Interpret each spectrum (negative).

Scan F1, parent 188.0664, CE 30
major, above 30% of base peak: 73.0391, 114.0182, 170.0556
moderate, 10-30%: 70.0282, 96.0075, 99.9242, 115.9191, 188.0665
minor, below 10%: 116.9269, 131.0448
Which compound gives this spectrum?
Tentatively Glycyl-asparagine, NCC(=O)NC(CC(N)=O)C(=O)O or a related isomer (C6H11N3O4, [M-H]-). Class: Carboxylic acids and derivatives. The spectrum may be mixed. Observed at 9.5 min.
Peak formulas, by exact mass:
  m/z 70.0282 C3H4NO-
  m/z 73.0391 C2H5N2O-
  m/z 96.0075 C4H2NO2- (C2H8N2O2 lost)
  m/z 114.0182 C4H4NO3- (C2H6N2O lost)
  m/z 131.0448 C4H7N2O3- (C2H3NO lost)
  m/z 170.0556 C6H8N3O3- (H2O lost)
  m/z 188.0665 C6H10N3O4- (precursor)
Structure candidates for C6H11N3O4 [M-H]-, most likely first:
  Glycyl-asparagine, NCC(=O)NC(CC(N)=O)C(=O)O 64%
  something else 36%

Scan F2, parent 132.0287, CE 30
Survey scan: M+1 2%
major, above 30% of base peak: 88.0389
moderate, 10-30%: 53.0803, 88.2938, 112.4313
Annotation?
Ion C4H6NO4-, likely [M-H]- of C4H7NO4; structure open. This scan alone may not settle the call. Observed at 9.6 min.
Peak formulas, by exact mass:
  m/z 88.0389 C3H6NO2- (CO2 lost)
Structure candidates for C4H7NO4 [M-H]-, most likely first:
  Aspartic acid, NC(CC(=O)O)C(=O)O 38%
  something else 62%

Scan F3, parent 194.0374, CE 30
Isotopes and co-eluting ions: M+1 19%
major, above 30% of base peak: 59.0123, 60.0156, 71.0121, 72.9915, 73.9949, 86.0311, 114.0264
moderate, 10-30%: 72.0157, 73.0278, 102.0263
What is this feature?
The ion is C6H9O7-. What was isolated is the M+1 isotope of that ion. Observed at 9.6 min.

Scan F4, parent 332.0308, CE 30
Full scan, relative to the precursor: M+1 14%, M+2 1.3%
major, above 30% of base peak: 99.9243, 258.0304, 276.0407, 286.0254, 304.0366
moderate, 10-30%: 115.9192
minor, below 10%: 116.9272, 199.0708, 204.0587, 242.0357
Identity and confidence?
Formula candidates: C14H10N3O5S-, score 0.12. Precursor loses CH2O2 to 286.0254, C2H2O3 to 258.0304. Observed at 9.7 min.

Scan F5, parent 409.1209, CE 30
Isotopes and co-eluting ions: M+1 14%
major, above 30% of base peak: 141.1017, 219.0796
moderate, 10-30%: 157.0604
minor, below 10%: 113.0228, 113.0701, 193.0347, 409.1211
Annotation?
Formula candidates: C18H21N2O9-, score 0.18; C22H21N2O4S-, score 0.15. Observed at 9.7 min.

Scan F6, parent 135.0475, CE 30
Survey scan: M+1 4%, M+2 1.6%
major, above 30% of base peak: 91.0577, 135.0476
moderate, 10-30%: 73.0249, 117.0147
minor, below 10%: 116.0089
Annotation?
Formula candidates: C5H11O2S-, score 0.16. Precursor loses CO2 to 91.0577. Observed at 9.7 min.

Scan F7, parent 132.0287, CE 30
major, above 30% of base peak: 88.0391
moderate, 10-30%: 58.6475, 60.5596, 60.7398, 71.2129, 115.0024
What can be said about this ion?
C4H7NO4, seen as [M-H]-; assigned to Aspartic acid, NC(CC(=O)O)C(=O)O. Class: Carboxylic acids and derivatives. Observed at 9.7 min.
Peak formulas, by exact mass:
  m/z 88.0391 C3H6NO2- (CO2 lost)
  m/z 115.0024 C4H3O4- (NH3 lost)
Structure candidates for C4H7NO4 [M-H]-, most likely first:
  Aspartic acid, NC(CC(=O)O)C(=O)O 96%
  something else 4%

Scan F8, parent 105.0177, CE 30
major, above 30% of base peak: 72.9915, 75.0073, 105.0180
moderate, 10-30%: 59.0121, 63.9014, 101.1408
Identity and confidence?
Tentative composition C3H5O4-. Observed at 9.7 min.
Peak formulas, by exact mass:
  m/z 59.0121 C2H3O2- (CH2O2 lost)
  m/z 72.9915 C2HO3- (CH4O lost)
  m/z 75.0073 C2H3O3- (CH2O lost)
  m/z 105.0180 C3H5O4- (precursor)

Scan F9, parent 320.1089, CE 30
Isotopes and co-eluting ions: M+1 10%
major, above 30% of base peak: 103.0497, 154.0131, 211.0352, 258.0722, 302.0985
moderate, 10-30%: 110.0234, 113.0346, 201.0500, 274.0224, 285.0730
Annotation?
Ion C11H18N3O8-, likely [M-H]- of C11H19N3O8; structure open. This scan alone may not settle the call. Observed at 9.7 min.
Peak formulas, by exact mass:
  m/z 103.0497 C3H7N2O2-
  m/z 110.0234 C5H4NO2-
  m/z 113.0346 C4H5N2O2-
  m/z 154.0131 C6H4NO4-
  m/z 201.0500 C7H9N2O5-
  m/z 211.0352 C8H7N2O5-
  m/z 302.0985 C11H16N3O7- (H2O lost)
Structure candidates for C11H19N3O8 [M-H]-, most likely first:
  Asp-Thr-Ser, CC(O)C(NC(=O)C(N)CC(=O)O)C(=O)NC(CO)C(=O)O 15%
  Asp-Ser-Thr, CC(O)C(NC(=O)C(CO)NC(=O)C(N)CC(=O)O)C(=O)O 10%
  something else 75%

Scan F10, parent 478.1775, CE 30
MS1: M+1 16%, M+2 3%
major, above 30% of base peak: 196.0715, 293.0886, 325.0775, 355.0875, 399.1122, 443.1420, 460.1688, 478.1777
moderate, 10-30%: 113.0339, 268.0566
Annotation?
Unassigned. Observed at 9.7 min.

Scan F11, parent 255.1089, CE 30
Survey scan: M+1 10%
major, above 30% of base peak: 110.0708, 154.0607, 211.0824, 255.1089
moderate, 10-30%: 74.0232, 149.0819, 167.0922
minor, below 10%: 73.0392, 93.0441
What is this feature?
Tentatively Thr-His, CC(O)C(N)C(=O)NC(Cc1cnc[nH]1)C(=O)O or a related isomer (C10H16N4O4, [M-H]-). Class: Carboxylic acids and derivatives. Observed at 9.7 min.
Peak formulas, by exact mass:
  m/z 73.0392 C2H5N2O-
  m/z 74.0232 C2H4NO2-
  m/z 110.0708 C5H8N3-
  m/z 149.0819 C7H9N4-
  m/z 154.0607 C6H8N3O2-
  m/z 167.0922 C7H11N4O- (C3H4O3 lost)
  m/z 211.0824 C8H11N4O3- (C2H4O lost)
  m/z 255.1089 C10H15N4O4- (precursor)
Structure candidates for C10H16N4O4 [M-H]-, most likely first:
  Thr-His, CC(O)C(N)C(=O)NC(Cc1cnc[nH]1)C(=O)O 50%
  something else 50%

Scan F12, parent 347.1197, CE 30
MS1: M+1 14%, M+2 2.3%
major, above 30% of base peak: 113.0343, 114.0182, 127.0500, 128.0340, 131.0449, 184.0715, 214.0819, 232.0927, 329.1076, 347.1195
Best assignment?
Tentative composition C12H19N4O8-. Observed at 9.8 min.
Peak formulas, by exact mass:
  m/z 113.0343 C4H5N2O2-
  m/z 114.0182 C4H4NO3-
  m/z 127.0500 C5H7N2O2-
  m/z 128.0340 C5H6NO3-
  m/z 131.0449 C4H7N2O3-
  m/z 184.0715 C7H10N3O3-
  m/z 214.0819 C8H12N3O4-
  m/z 329.1076 C12H17N4O7- (H2O lost)
  m/z 347.1195 C12H19N4O8- (precursor)
Structure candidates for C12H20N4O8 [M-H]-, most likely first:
  Asp-Gln-Ser, NC(=O)CCC(NC(=O)C(N)CC(=O)O)C(=O)NC(CO)C(=O)O 13%
  Ser-Glu-Asn, NC(=O)CC(NC(=O)C(CCC(=O)O)NC(=O)C(N)CO)C(=O)O 9%
  Asp-Asn-Thr, CC(O)C(NC(=O)C(CC(N)=O)NC(=O)C(N)CC(=O)O)C(=O)O 8%
  Glu-Ser-Asn, NC(=O)CC(NC(=O)C(CO)NC(=O)C(N)CCC(=O)O)C(=O)O 5%
  Asp-Ser-Gln, NC(=O)CCC(NC(=O)C(CO)NC(=O)C(N)CC(=O)O)C(=O)O 4%
  something else 61%

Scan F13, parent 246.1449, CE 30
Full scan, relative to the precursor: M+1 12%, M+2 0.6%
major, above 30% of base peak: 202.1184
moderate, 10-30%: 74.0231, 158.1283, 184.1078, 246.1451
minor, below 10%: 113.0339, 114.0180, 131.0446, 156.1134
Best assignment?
Likely Lysyl threonine, CC(O)C(NC(=O)C(N)CCCCN)C(=O)O or a close isomer (C10H21N3O4, [M-H]-). Class: Carboxylic acids and derivatives. Observed at 9.8 min.
Peak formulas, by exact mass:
  m/z 74.0231 C2H4NO2-
  m/z 113.0339 C4H5N2O2-
  m/z 131.0446 C4H7N2O3-
  m/z 156.1134 C7H14N3O- (C3H6O3 lost)
  m/z 158.1283 C7H16N3O- (C3H4O3 lost)
  m/z 184.1078 C8H14N3O2- (C2H6O2 lost)
  m/z 202.1184 C8H16N3O3- (C2H4O lost)
  m/z 246.1451 C10H20N3O4- (precursor)
Structure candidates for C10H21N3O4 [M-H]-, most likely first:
  Lysyl threonine, CC(O)C(NC(=O)C(N)CCCCN)C(=O)O 72%
  something else 28%

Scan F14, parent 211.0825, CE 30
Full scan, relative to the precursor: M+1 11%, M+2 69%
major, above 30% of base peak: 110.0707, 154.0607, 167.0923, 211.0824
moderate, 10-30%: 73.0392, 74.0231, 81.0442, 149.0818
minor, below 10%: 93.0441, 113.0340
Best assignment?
Likely Gly-his, NCC(=O)NC(Cc1cnc[nH]1)C(=O)O or a close isomer (C8H12N4O3, [M-H]-). Class: Carboxylic acids and derivatives. Observed at 9.8 min.
Peak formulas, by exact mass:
  m/z 73.0392 C2H5N2O-
  m/z 74.0231 C2H4NO2-
  m/z 81.0442 C4H5N2-
  m/z 93.0441 C5H5N2-
  m/z 110.0707 C5H8N3-
  m/z 113.0340 C4H5N2O2- (C4H6N2O lost)
  m/z 149.0818 C7H9N4- (CH2O3 lost)
  m/z 154.0607 C6H8N3O2- (C2H3NO lost)
  m/z 167.0923 C7H11N4O- (CO2 lost)
  m/z 211.0824 C8H11N4O3- (precursor)
Structure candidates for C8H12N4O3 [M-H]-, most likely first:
  Gly-his, NCC(=O)NC(Cc1cnc[nH]1)C(=O)O 77%
  something else 23%

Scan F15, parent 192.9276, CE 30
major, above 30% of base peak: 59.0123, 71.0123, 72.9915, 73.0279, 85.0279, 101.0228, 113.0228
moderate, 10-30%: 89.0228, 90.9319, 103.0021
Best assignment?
No annotation. The spectrum may be mixed. Observed at 9.8 min.

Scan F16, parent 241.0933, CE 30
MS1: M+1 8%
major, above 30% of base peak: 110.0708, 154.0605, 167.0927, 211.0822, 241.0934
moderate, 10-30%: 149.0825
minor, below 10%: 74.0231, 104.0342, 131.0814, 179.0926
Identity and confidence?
Likely Ser-His, NC(CO)C(=O)NC(Cc1cnc[nH]1)C(=O)O or a close isomer (C9H14N4O4, [M-H]-). Class: Carboxylic acids and derivatives. Observed at 9.9 min.
Peak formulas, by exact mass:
  m/z 74.0231 C2H4NO2-
  m/z 104.0342 C3H6NO3-
  m/z 110.0708 C5H8N3-
  m/z 131.0814 C5H11N2O2-
  m/z 149.0825 C7H9N4- (C2H4O4 lost)
  m/z 154.0605 C6H8N3O2- (C3H5NO2 lost)
  m/z 167.0927 C7H11N4O- (C2H2O3 lost)
  m/z 179.0926 C8H11N4O- (CH2O3 lost)
  m/z 211.0822 C8H11N4O3- (CH2O lost)
  m/z 241.0934 C9H13N4O4- (precursor)
Structure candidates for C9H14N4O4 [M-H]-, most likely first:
  Ser-His, NC(CO)C(=O)NC(Cc1cnc[nH]1)C(=O)O 83%
  NC(CO)C(=O)OC(=O)C(N)Cc1cnc[nH]1 3%
  something else 14%

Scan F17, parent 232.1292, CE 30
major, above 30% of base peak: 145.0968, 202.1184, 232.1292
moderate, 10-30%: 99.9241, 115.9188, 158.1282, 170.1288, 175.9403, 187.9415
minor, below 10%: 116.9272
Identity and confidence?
Tentatively Seryl-lysine, NCCCCC(NC(=O)C(N)CO)C(=O)O or a related isomer (C9H19N3O4, [M-H]-). Class: Carboxylic acids and derivatives. The spectrum may be mixed. Observed at 9.9 min.
Peak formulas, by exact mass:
  m/z 145.0968 C6H13N2O2- (C3H5NO2 lost)
  m/z 158.1282 C7H16N3O- (C2H2O3 lost)
  m/z 170.1288 C8H16N3O- (CH2O3 lost)
  m/z 202.1184 C8H16N3O3- (CH2O lost)
  m/z 232.1292 C9H18N3O4- (precursor)
Structure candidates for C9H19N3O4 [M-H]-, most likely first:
  Seryl-lysine, NCCCCC(NC(=O)C(N)CO)C(=O)O 67%
  something else 33%

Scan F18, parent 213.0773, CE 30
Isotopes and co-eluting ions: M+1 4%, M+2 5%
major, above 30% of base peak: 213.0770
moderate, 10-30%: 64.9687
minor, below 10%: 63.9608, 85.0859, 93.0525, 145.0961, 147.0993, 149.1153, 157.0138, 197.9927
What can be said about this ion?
Precursor loses C4H8 to 157.0138. Observed at 9.9 min.

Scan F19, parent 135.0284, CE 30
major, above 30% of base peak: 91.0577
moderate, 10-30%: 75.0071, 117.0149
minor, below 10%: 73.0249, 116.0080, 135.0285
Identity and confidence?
The ion is C4H7O5-. This scan alone may not settle the call. The spectrum may be mixed. Observed at 10.0 min.

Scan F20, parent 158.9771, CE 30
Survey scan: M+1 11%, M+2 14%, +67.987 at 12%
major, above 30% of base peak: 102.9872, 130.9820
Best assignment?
Likely magnesium adduct ion: MgC3H3O6-. Observed at 10.1 min.

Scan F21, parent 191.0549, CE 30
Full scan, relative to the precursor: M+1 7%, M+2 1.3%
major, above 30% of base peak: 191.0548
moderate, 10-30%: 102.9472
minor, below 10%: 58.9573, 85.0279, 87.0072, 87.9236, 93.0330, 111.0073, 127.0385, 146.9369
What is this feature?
The ion is C7H11O6-. Observed at 10.4 min.

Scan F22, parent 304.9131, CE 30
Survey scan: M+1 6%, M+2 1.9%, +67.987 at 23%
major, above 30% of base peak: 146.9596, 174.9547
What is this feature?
Reads as inorganic or metal-containing ion. This scan alone may not settle the call. Observed at 10.5 min.

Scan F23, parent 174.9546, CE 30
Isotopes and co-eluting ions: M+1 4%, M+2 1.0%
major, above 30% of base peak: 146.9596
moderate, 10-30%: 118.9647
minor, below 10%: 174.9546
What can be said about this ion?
Likely calcium adduct ion: CaC3H3O6-. Observed at 10.5 min.

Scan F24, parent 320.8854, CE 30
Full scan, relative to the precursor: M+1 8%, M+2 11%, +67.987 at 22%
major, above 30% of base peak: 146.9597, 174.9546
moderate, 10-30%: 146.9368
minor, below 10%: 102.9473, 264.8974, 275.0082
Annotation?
Reads as inorganic or metal-containing ion. Observed at 10.6 min.

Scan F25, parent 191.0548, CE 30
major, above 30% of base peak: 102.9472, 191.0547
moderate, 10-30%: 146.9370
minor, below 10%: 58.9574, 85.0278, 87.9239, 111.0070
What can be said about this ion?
The ion is C7H11O6-. This scan alone may not settle the call. Much of the strong signal is not assigned to this ion. The spectrum may be mixed. Observed at 10.8 min.

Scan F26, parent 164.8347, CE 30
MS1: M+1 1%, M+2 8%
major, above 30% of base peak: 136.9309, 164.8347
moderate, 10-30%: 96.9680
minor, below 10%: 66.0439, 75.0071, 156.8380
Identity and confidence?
Reads as inorganic or metal-containing ion. Observed at 11.3 min.

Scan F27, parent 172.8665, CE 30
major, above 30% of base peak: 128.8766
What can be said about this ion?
Reads as inorganic or metal-containing ion. This scan alone may not settle the call. Observed at 11.3 min.

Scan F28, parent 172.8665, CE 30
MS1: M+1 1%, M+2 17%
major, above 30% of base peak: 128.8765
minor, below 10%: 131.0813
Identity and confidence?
Reads as inorganic or metal-containing ion. This scan alone may not settle the call. Observed at 11.4 min.

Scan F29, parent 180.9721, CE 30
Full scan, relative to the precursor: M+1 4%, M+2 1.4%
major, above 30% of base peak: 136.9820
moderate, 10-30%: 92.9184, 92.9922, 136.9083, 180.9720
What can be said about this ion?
Reads as inorganic or metal-containing ion. Observed at 11.7 min.

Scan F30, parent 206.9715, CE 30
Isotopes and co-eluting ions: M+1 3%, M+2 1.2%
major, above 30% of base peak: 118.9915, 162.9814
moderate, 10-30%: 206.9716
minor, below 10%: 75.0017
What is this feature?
Ion C4F5O4-, likely [M-H]- of C4HF5O4; structure open. This scan alone may not settle the call. Observed at 11.7 min.
Peak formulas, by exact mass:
  m/z 118.9915 C2F5- (C2O4 lost)
  m/z 162.9814 C3F5O2- (CO2 lost)
  m/z 206.9716 C4F5O4- (precursor)

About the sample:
Source: Homo sapiens
Acquired on: Thermo Q Exactive Plus Orbitrap
Study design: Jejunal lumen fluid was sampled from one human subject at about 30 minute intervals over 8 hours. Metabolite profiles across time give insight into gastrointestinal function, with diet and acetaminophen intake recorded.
Method: HILIC, negative mode
Material: jejunum lumen supernatant
Time: time point 3
Sample: factor: Time point 3
Project: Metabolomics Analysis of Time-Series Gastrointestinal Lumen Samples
